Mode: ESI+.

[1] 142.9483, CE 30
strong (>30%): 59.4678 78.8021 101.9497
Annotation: Likely inorganic or metal-containing ion. A better scan would help confirm this. Estimated probability 0.78. RT 12.7 min.

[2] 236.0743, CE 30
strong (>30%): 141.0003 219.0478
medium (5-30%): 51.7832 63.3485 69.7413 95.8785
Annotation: Best ion formula, uncertain: C12H14NO2S+. Estimated probability 0.89. RT 12.8 min.
Peak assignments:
  141.0003 C6H5O2S+ (C6H9N lost)
  219.0478 C12H11O2S+ (NH3 lost)

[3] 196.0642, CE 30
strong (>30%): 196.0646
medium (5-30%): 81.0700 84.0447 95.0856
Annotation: Best ion formula, uncertain: C6H14NO4S+. A better scan would help confirm this. Estimated probability 0.87. The spectrum may be mixed. RT 12.8 min.
Peak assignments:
  81.0700 C6H9+
  84.0447 C4H6NO+
  196.0646 precursor

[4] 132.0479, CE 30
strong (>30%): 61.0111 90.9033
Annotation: The ion is C5H10NOS+. Estimated probability 0.99. RT 12.8 min.
Peak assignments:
  61.0111 C2H5S+ (C3H5NO lost)

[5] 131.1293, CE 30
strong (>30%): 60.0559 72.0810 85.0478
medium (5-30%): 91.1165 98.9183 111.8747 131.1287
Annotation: [M+H]+ of C5H14N4; best candidate, uncertain: Agmatine, N=C(N)NCCCCN. Likely class: Organonitrogen compounds. Estimated probability 0.67. RT 12.8 min.
Peak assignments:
  72.0810 C4H10N+ (CH5N3 lost)
  131.1287 precursor
Structure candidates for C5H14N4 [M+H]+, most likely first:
  Agmatine, N=C(N)NCCCCN 0.67
  something else 0.33

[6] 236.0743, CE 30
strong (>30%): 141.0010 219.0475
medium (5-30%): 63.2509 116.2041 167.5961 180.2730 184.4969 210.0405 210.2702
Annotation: The ion is C12H14NO2S+. Estimated probability 0.92. RT 12.8 min.
Peak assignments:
  141.0010 C6H5O2S+ (C6H9N lost)
  219.0475 C12H11O2S+ (NH3 lost)

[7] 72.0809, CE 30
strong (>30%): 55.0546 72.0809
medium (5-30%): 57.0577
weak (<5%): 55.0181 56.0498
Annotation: Best ion formula, uncertain: C4H10N+. Possibly formed in the source. Estimated probability 0.87. RT 12.8 min.
Peak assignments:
  55.0546 C4H7+ (NH3 lost)
  72.0809 precursor

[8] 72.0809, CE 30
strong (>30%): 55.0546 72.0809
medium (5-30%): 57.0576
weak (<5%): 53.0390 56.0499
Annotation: The ion is C4H10N+. Possibly formed in the source. Estimated probability 1.00. RT 12.7 min.
Peak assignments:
  55.0546 C4H7+ (NH3 lost)
  72.0809 precursor

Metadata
Source: Arabidopsis thaliana
Acquired on: Thermo Q Exactive HF hybrid Orbitrap
Run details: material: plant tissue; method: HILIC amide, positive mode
Project: Arabidopsis Nit1 knockout metabolomics
